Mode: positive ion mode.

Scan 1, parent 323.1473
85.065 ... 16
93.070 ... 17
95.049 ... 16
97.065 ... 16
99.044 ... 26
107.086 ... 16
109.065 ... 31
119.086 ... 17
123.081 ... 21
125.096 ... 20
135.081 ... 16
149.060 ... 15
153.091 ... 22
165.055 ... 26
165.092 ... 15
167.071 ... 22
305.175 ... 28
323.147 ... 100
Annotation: Best ion formula, uncertain: C15H24NaO6+. This ion alone may not settle the call. Retention time: 3.3 min.
Peak assignments: m/z 85.065 C5H9O+; m/z 93.070 C7H9+; m/z 95.049 C6H7O+; m/z 97.065 C6H9O+; m/z 99.044 C5H7O2+; m/z 107.086 C8H11+; m/z 109.065 C7H9O+; m/z 119.086 C9H11+; m/z 123.081 C8H11O+; m/z 125.096 C8H13O+; m/z 135.081 C9H11O+; m/z 149.060 C9H9O2+; m/z 153.091 C9H13O2+; m/z 165.055 C9H9O3+; m/z 165.092 C10H13O2+; m/z 167.071 C9H11O3+; m/z 323.147 C15H24NaO6+ precursor

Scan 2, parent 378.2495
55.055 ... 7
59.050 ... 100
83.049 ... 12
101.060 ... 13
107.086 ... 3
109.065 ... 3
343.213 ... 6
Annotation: Ion C18H36NO7+, likely [M+NH4]+ of C18H32O7; structure open. Retention time: 3.4 min.
Peak assignments: m/z 55.055 C4H7+; m/z 59.050 C3H7O+; m/z 83.049 C5H7O+; m/z 101.060 C5H9O2+; m/z 343.213 C18H31O6+ loss of H2O + NH3

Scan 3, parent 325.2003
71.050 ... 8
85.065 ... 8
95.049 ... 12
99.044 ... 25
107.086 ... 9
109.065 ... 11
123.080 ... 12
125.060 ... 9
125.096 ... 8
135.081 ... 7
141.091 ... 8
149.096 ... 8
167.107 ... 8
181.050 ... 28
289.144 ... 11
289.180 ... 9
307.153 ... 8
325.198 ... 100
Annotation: Mass differences fit 2 H2O to 289.180. Formula candidates: C18H29O5+, score 0.82. If C18H29O5+: assigned ions: 289.180 C18H25O3+, 181.050 C9H9O4+, 167.107 C10H15O2+, 149.096 C10H13O+, 141.091 C8H13O2+, 135.081 C9H11O+, 125.096 C8H13O+, 125.060 C7H9O2+, 123.080 C8H11O+, 109.065 C7H9O+, 107.086 C8H11+, 99.044 C5H7O2+, 95.049 C6H7O+, 85.065 C5H9O+, 71.050 C4H7O+. Retention time: 3.0 min.

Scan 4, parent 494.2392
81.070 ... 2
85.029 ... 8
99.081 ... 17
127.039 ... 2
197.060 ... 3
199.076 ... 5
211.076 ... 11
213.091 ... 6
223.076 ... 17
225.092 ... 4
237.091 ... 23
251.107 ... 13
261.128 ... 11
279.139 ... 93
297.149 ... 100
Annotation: Tentatively OCC1OC(OC2CCc3ccc(O)c(c3)-c3cc(ccc3O)CCC(O)C2)C(O)C(O)C1O or a related isomer (C25H32O9, [M+NH4]+). Retention time: 3.1 min.
Possible structures for C25H32O9 [M+NH4]+ (probability): 0.26 OCC1OC(OC2CCc3ccc(O)c(c3)-c3cc(ccc3O)CCC(O)C2)C(O)C(O)C1O; 0.74 other
Peak assignments: m/z 85.029 C4H5O2+; m/z 99.081 C6H11O+; m/z 199.076 C13H11O2+; m/z 211.076 C14H11O2+; m/z 213.091 C14H13O2+; m/z 223.076 C15H11O2+; m/z 237.091 C16H13O2+; m/z 251.107 C17H15O2+; m/z 261.128 C19H17O+; m/z 297.149 C19H21O3+

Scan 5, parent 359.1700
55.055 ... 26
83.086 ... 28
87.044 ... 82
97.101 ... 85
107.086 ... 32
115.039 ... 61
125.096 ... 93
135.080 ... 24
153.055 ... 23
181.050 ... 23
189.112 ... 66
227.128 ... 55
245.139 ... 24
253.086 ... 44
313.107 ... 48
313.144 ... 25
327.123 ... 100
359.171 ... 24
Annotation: Best ion formula, uncertain: C17H27O8+. Retention time: 3.4 min.
Peak assignments: m/z 55.055 C4H7+; m/z 83.086 C6H11+; m/z 87.044 C4H7O2+; m/z 97.101 C7H13+; m/z 107.086 C8H11+; m/z 115.039 C5H7O3+; m/z 125.096 C8H13O+; m/z 135.080 C9H11O+; m/z 153.055 C8H9O3+; m/z 181.050 C9H9O4+; m/z 189.112 C9H17O4+; m/z 227.128 C12H19O4+; m/z 245.139 C12H21O5+; m/z 359.171 C17H27O8+ precursor

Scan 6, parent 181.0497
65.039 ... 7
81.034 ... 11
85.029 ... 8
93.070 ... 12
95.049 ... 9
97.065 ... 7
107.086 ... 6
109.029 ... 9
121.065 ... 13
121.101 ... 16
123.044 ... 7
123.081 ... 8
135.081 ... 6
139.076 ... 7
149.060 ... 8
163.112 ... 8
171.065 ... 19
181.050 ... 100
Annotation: The ion is C9H9O4+. Retention time: 3.0 min.
Peak assignments: m/z 65.039 C5H5+; m/z 81.034 C5H5O+; m/z 85.029 C4H5O2+ loss of C5H4O2; m/z 93.070 C7H9+ loss of C2O4; m/z 95.049 C6H7O+ loss of C3H2O3; m/z 97.065 C6H9O+ loss of C3O3; m/z 109.029 C6H5O2+ loss of C3H4O2; m/z 123.044 C7H7O2+ loss of C2H2O2; m/z 181.050 C9H9O4+ precursor

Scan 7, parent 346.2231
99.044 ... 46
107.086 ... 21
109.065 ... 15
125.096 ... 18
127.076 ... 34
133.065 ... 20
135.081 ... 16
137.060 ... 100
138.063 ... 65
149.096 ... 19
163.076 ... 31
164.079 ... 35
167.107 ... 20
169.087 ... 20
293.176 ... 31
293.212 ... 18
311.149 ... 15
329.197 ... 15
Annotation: Ion C17H32NO6+, likely [M+NH4]+ of C17H28O6; structure open. This scan alone may not settle the call. Retention time: 3.1 min.
Peak assignments: m/z 99.044 C5H7O2+; m/z 107.086 C8H11+; m/z 109.065 C7H9O+; m/z 125.096 C8H13O+; m/z 127.076 C7H11O2+; m/z 133.065 C9H9O+; m/z 135.081 C9H11O+; m/z 137.060 C8H9O2+; m/z 149.096 C10H13O+; m/z 163.076 C10H11O2+; m/z 167.107 C10H15O2+; m/z 169.087 C9H13O3+; m/z 293.176 C17H25O4+ loss of 2 H2O + NH3; m/z 329.197 C17H29O6+ loss of NH3

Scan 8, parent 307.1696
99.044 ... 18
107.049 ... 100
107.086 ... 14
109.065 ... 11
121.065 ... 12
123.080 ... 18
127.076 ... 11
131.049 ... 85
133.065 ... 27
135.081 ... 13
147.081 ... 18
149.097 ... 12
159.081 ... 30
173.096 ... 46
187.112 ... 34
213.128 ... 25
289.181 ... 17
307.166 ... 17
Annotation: The ion is C21H23O2+. This scan alone may not settle the call. Retention time: 3.4 min.
Peak assignments: m/z 99.044 C5H7O2+; m/z 107.049 C7H7O+; m/z 107.086 C8H11+; m/z 109.065 C7H9O+; m/z 121.065 C8H9O+; m/z 123.080 C8H11O+; m/z 127.076 C7H11O2+; m/z 131.049 C9H7O+; m/z 133.065 C9H9O+; m/z 135.081 C9H11O+; m/z 147.081 C10H11O+; m/z 149.097 C10H13O+; m/z 159.081 C11H11O+; m/z 173.096 C12H13O+; m/z 187.112 C13H15O+; m/z 213.128 C15H17O+ loss of C6H6O

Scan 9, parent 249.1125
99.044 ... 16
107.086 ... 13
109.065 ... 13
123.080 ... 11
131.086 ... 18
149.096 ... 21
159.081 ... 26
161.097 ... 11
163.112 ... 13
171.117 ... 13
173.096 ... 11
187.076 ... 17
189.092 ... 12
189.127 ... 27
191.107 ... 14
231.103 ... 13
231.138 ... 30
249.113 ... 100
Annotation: The ion is C14H17O4+. Retention time: 3.0 min.
Peak assignments: m/z 99.044 C5H7O2+; m/z 107.086 C8H11+; m/z 109.065 C7H9O+; m/z 123.080 C8H11O+; m/z 131.086 C10H11+; m/z 149.096 C10H13O+; m/z 159.081 C11H11O+ loss of C3H6O3; m/z 161.097 C11H13O+ loss of C3H4O3; m/z 163.112 C11H15O+ loss of C3H2O3; m/z 171.117 C13H15+ loss of CH2O4; m/z 173.096 C12H13O+ loss of C2H4O3; m/z 187.076 C12H11O2+ loss of C2H6O2; m/z 189.092 C12H13O2+ loss of C2H4O2; m/z 191.107 C12H15O2+ loss of C2H2O2; m/z 231.103 C14H15O3+ loss of H2O; m/z 249.113 C14H17O4+ precursor

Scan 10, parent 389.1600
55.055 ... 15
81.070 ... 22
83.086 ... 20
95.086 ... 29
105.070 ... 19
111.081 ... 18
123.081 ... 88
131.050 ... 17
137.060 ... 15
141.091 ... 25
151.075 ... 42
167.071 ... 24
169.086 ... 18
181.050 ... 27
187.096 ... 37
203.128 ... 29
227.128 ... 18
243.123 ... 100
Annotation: Best ion formula, uncertain: C21H25O7+. Retention time: 3.4 min.
Peak assignments: m/z 55.055 C4H7+; m/z 81.070 C6H9+; m/z 83.086 C6H11+; m/z 95.086 C7H11+; m/z 105.070 C8H9+; m/z 111.081 C7H11O+; m/z 123.081 C8H11O+; m/z 131.050 C9H7O+; m/z 137.060 C8H9O2+; m/z 141.091 C8H13O2+; m/z 151.075 C9H11O2+; m/z 167.071 C9H11O3+; m/z 169.086 C9H13O3+; m/z 181.050 C9H9O4+; m/z 187.096 C9H15O4+; m/z 203.128 C10H19O4+; m/z 227.128 C12H19O4+; m/z 243.123 C12H19O5+

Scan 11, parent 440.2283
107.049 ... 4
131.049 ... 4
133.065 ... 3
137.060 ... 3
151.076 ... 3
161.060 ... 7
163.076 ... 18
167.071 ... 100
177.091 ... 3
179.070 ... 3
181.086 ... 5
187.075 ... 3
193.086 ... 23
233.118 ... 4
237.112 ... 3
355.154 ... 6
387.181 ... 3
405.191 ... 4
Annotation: [M+NH4]+ of C22H30O8; best candidate, uncertain: 5,5'-Dimethoxysecoisolariciresinol, COc1cc(CC(CO)C(CO)Cc2cc(OC)c(O)c(OC)c2)cc(OC)c1O. Retention time: 3.0 min.
Possible structures for C22H30O8 [M+NH4]+ (probability): 0.54 5,5'-Dimethoxysecoisolariciresinol, COc1cc(CC(CO)C(CO)Cc2cc(OC)c(O)c(OC)c2)cc(OC)c1O; 0.46 other
Peak assignments: m/z 131.049 C9H7O+; m/z 161.060 C10H9O2+; m/z 163.076 C10H11O2+; m/z 167.071 C9H11O3+; m/z 181.086 C10H13O3+; m/z 193.086 C11H13O3+; m/z 233.118 C14H17O3+; m/z 355.154 C21H23O5+ loss of CH11NO3

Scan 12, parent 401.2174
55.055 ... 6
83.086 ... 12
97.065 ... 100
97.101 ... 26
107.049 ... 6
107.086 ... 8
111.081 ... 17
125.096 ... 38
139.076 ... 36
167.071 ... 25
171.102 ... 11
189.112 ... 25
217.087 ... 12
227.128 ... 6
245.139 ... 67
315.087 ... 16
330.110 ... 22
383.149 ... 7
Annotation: Best ion formula, uncertain: C20H33O8+. The call may need more than this one scan. Retention time: 3.4 min.
Peak assignments: m/z 55.055 C4H7+; m/z 83.086 C6H11+; m/z 97.065 C6H9O+; m/z 97.101 C7H13+; m/z 107.049 C7H7O+; m/z 107.086 C8H11+; m/z 111.081 C7H11O+; m/z 125.096 C8H13O+; m/z 139.076 C8H11O2+; m/z 167.071 C9H11O3+; m/z 171.102 C9H15O3+; m/z 189.112 C9H17O4+; m/z 217.087 C13H13O3+; m/z 227.128 C12H19O4+; m/z 245.139 C12H21O5+

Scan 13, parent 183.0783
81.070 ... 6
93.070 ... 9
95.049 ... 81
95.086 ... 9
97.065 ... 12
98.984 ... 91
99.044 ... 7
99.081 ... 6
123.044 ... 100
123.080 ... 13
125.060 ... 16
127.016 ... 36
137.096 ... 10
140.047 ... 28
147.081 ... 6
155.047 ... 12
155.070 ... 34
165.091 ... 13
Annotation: The ion is C6H16O4P+. Retention time: 3.0 min.
Peak assignments: m/z 81.070 C6H9+; m/z 95.049 C6H7O+ loss of H9O3P; m/z 97.065 C6H9O+ loss of H7O3P; m/z 98.984 H4O4P+ loss of C6H12; m/z 99.081 C6H11O+ loss of H5O3P; m/z 127.016 C2H8O4P+ loss of C4H8; m/z 155.047 C4H12O4P+ loss of C2H4

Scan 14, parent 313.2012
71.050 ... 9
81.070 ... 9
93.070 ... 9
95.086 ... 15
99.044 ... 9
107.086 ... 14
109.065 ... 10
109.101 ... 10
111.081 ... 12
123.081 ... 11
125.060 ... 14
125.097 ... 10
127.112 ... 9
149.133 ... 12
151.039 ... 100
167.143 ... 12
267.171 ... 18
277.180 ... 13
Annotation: Best ion formula, uncertain: C17H29O5+. Retention time: 3.2 min.
Peak assignments: m/z 71.050 C4H7O+; m/z 81.070 C6H9+; m/z 93.070 C7H9+; m/z 95.086 C7H11+; m/z 99.044 C5H7O2+; m/z 107.086 C8H11+; m/z 109.065 C7H9O+; m/z 109.101 C8H13+; m/z 111.081 C7H11O+; m/z 123.081 C8H11O+; m/z 125.060 C7H9O2+; m/z 125.097 C8H13O+; m/z 127.112 C8H15O+; m/z 149.133 C11H17+; m/z 151.039 C8H7O3+; m/z 167.143 C11H19O+; m/z 277.180 C17H25O3+ loss of 2 H2O

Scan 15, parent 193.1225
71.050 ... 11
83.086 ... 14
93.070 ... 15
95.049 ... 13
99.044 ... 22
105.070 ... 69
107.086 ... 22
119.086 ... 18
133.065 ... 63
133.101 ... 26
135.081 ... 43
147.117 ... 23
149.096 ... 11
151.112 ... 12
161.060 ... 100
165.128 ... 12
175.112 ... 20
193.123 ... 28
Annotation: The ion is C12H17O2+. Retention time: 3.1 min.
Peak assignments: m/z 71.050 C4H7O+; m/z 83.086 C6H11+; m/z 93.070 C7H9+; m/z 95.049 C6H7O+ loss of C6H10O; m/z 99.044 C5H7O2+ loss of C7H10; m/z 105.070 C8H9+ loss of C4H8O2; m/z 107.086 C8H11+ loss of C4H6O2; m/z 119.086 C9H11+ loss of C3H6O2; m/z 133.065 C9H9O+ loss of C3H8O; m/z 133.101 C10H13+ loss of C2H4O2; m/z 135.081 C9H11O+ loss of C3H6O; m/z 147.117 C11H15+ loss of CH2O2; m/z 149.096 C10H13O+ loss of C2H4O; m/z 151.112 C10H15O+ loss of C2H2O; m/z 165.128 C11H17O+ loss of CO; m/z 175.112 C12H15O+ loss of H2O; m/z 193.123 C12H17O2+ precursor

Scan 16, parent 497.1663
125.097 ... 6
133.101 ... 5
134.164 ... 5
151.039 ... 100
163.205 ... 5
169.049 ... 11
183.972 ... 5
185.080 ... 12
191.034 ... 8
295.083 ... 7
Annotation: Tentatively COc1cc(C(=O)OCC2OC(Oc3cc(OC)c(OC)c(OC)c3)C(O)C(O)C2O)ccc1O or a related isomer (C23H28O12, [M+H]+). Retention time: 3.2 min.
Peak assignments: m/z 125.097 C8H13O+; m/z 133.101 C10H13+; m/z 151.039 C8H7O3+; m/z 169.049 C8H9O4+; m/z 185.080 C9H13O4+; m/z 191.034 C10H7O4+

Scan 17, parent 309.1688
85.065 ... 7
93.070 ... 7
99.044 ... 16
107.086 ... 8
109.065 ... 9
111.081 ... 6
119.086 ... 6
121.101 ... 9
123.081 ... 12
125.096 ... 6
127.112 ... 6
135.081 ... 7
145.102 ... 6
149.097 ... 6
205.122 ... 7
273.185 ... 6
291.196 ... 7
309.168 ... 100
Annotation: By mass alone: 149.097 C10H13O+, 145.102 C11H13+, 135.081 C9H11O+, 127.112 C8H15O+, 125.096 C8H13O+, 123.081 C8H11O+, 121.101 C9H13+, 119.086 C9H11+, 111.081 C7H11O+, 109.065 C7H9O+, 107.086 C8H11+, 99.044 C5H7O2+, 93.070 C7H9+, 85.065 C5H9O+. Retention time: 3.3 min.

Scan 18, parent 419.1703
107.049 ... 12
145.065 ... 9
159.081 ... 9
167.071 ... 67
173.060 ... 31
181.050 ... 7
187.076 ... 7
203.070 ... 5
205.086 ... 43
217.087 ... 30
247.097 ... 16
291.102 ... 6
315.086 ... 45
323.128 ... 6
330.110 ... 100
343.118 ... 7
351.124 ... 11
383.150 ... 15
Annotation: [M+H]+ of C22H26O8; best candidate, uncertain: syringaresinol, COc1cc(C2OCC3C(c4cc(OC)c(O)c(OC)c4)OCC23)cc(OC)c1O. Retention time: 3.4 min.
Possible structures for C22H26O8 [M+H]+ (probability): 0.65 syringaresinol, COc1cc(C2OCC3C(c4cc(OC)c(O)c(OC)c4)OCC23)cc(OC)c1O; 0.35 other
Peak assignments: m/z 107.049 C7H7O+; m/z 145.065 C10H9O+; m/z 159.081 C11H11O+; m/z 167.071 C9H11O3+; m/z 173.060 C11H9O2+; m/z 181.050 C9H9O4+; m/z 187.076 C12H11O2+; m/z 203.070 C12H11O3+; m/z 205.086 C12H13O3+; m/z 217.087 C13H13O3+; m/z 247.097 C14H15O4+; m/z 291.102 C19H15O3+; m/z 315.086 C17H15O6+; m/z 323.128 C20H19O4+ loss of C2H8O4; m/z 330.110 C18H18O6+•; m/z 343.118 C19H19O6+ loss of C3H8O2; m/z 351.124 C21H19O5+ loss of CH8O3; m/z 383.150 C22H23O6+ loss of 2 H2O

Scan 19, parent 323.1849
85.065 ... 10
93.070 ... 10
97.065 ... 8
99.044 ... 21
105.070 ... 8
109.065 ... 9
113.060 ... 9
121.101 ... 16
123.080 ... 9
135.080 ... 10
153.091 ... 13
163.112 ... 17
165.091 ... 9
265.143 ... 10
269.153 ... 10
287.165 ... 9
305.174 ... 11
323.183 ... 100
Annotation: Mass differences fit H2O to 305.174, 2 H2O to 287.165, 3 H2O to 269.153. Formula candidates: C18H27O5+, score 0.67. The first would be C18H26O5 as [M+H]+. If C18H27O5+: fragment formulas: 287.165 C18H23O3+, 269.153 C18H21O2+, 265.143 C15H21O4+, 165.091 C10H13O2+, 163.112 C11H15O+, 153.091 C9H13O2+, 135.080 C9H11O+, 123.080 C8H11O+, 121.101 C9H13+, 113.060 C6H9O2+, 109.065 C7H9O+, 105.070 C8H9+, 99.044 C5H7O2+, 97.065 C6H9O+, 93.070 C7H9+, 85.065 C5H9O+. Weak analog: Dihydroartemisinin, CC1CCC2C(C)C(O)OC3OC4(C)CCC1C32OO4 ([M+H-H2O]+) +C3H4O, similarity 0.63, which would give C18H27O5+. Retention time: 3.3 min.

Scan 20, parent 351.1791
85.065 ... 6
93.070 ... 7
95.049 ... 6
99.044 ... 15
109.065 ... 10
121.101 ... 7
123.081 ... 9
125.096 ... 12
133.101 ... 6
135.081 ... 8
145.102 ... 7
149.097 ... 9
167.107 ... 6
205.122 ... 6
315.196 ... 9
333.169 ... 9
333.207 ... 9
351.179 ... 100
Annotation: Best ion formula, uncertain: C17H28NaO6+. This scan alone may not settle the call. Retention time: 3.0 min.
Peak assignments: m/z 85.065 C5H9O+; m/z 93.070 C7H9+; m/z 95.049 C6H7O+; m/z 99.044 C5H7O2+; m/z 109.065 C7H9O+; m/z 121.101 C9H13+; m/z 123.081 C8H11O+; m/z 125.096 C8H13O+; m/z 133.101 C10H13+; m/z 135.081 C9H11O+; m/z 145.102 C11H13+; m/z 149.097 C10H13O+; m/z 167.107 C10H15O2+; m/z 205.122 C13H17O2+; m/z 333.169 C17H26NaO5+ loss of H2O; m/z 351.179 C17H28NaO6+ precursor

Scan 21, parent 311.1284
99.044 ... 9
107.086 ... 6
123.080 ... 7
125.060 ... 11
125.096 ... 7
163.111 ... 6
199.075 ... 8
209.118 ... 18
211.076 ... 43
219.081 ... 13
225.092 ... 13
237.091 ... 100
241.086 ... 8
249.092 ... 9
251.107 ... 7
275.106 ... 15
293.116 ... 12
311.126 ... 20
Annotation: The ion is C19H19O4+. This scan alone may not settle the call. Retention time: 3.0 min.
Peak assignments: m/z 99.044 C5H7O2+; m/z 107.086 C8H11+; m/z 123.080 C8H11O+; m/z 125.060 C7H9O2+; m/z 125.096 C8H13O+; m/z 163.111 C11H15O+; m/z 199.075 C13H11O2+; m/z 211.076 C14H11O2+; m/z 219.081 C16H11O+ loss of C3H8O3; m/z 225.092 C15H13O2+ loss of C4H6O2; m/z 237.091 C16H13O2+ loss of C3H6O2; m/z 241.086 C15H13O3+ loss of C4H6O; m/z 251.107 C17H15O2+ loss of C2H4O2; m/z 275.106 C19H15O2+ loss of 2 H2O; m/z 311.126 C19H19O4+ precursor

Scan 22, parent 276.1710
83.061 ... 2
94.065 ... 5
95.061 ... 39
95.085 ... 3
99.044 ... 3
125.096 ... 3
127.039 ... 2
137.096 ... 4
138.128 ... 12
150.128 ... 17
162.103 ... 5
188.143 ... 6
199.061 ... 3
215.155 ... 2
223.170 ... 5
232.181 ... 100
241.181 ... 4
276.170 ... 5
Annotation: Best ion formula, uncertain: C15H22N3O2+. Retention time: 3.1 min.
Peak assignments: m/z 94.065 C6H8N+; m/z 95.061 C5H7N2+; m/z 138.128 C9H16N+; m/z 150.128 C10H16N+; m/z 162.103 C9H12N3+; m/z 188.143 C13H18N+ loss of C2H4N2O2; m/z 232.181 C14H22N3+ loss of CO2; m/z 276.170 C15H22N3O2+ precursor

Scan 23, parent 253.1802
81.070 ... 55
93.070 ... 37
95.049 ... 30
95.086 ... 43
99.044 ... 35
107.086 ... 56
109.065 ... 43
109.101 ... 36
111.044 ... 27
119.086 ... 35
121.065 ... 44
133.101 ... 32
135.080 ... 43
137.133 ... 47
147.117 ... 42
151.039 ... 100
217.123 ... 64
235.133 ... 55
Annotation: Ion C15H25O3+, likely [M+H]+ of C15H24O3; structure open. Retention time: 3.1 min.
Peak assignments: m/z 81.070 C6H9+; m/z 93.070 C7H9+; m/z 95.049 C6H7O+; m/z 95.086 C7H11+; m/z 99.044 C5H7O2+; m/z 107.086 C8H11+; m/z 109.065 C7H9O+; m/z 109.101 C8H13+; m/z 111.044 C6H7O2+; m/z 119.086 C9H11+; m/z 121.065 C8H9O+; m/z 133.101 C10H13+; m/z 135.080 C9H11O+; m/z 137.133 C10H17+; m/z 147.117 C11H15+

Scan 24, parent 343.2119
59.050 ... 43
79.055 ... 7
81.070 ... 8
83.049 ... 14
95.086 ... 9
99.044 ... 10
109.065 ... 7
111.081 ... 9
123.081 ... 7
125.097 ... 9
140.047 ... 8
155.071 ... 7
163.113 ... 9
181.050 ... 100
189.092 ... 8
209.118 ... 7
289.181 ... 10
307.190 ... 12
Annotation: Ion C18H31O6+, likely [M+H]+ of C18H30O6; structure open. Retention time: 3.2 min.
Peak assignments: m/z 59.050 C3H7O+; m/z 79.055 C6H7+; m/z 81.070 C6H9+; m/z 83.049 C5H7O+; m/z 95.086 C7H11+; m/z 99.044 C5H7O2+; m/z 109.065 C7H9O+; m/z 111.081 C7H11O+; m/z 123.081 C8H11O+; m/z 125.097 C8H13O+; m/z 155.071 C8H11O3+; m/z 163.113 C11H15O+; m/z 181.050 C9H9O4+; m/z 209.118 C12H17O3+; m/z 289.181 C18H25O3+ loss of 3 H2O; m/z 307.190 C18H27O4+ loss of 2 H2O

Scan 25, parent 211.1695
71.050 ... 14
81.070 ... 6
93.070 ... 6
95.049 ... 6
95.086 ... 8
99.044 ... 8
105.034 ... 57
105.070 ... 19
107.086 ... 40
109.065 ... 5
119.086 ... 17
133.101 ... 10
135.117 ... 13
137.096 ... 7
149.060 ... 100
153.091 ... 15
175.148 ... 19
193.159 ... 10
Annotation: Ion C13H23O2+, likely [M+H]+ of C13H22O2; structure open. Retention time: 3.1 min.

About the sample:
Organism: Homo sapiens
Acquired on: Q Exactive
Study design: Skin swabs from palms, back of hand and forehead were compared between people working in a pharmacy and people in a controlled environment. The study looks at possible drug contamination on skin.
This injection: material: skin swab
Data set: Pharm vs Control Skin study
MassIVE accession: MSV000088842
